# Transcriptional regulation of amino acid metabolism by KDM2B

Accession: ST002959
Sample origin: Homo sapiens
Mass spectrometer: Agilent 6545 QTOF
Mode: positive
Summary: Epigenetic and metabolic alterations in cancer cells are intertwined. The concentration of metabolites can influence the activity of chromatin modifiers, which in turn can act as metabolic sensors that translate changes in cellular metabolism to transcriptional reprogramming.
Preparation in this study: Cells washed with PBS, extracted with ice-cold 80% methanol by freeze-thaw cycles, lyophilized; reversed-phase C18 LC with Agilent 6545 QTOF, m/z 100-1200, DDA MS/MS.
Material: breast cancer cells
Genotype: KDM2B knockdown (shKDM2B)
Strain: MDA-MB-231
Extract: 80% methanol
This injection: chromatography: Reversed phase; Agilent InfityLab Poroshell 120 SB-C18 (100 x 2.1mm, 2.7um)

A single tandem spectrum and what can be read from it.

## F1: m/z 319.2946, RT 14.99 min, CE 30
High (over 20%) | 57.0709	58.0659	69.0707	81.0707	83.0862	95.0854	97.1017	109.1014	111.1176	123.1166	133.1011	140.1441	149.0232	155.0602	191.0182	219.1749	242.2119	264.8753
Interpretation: By mass alone: 111.1176 C8H15+, 109.1014 C8H13+, 97.1017 C7H13+, 95.0854 C7H11+, 83.0862 C6H11+, 81.0707 C6H9+, 69.0707 C5H9+, 58.0659 C3H8N+. No confident formula. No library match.
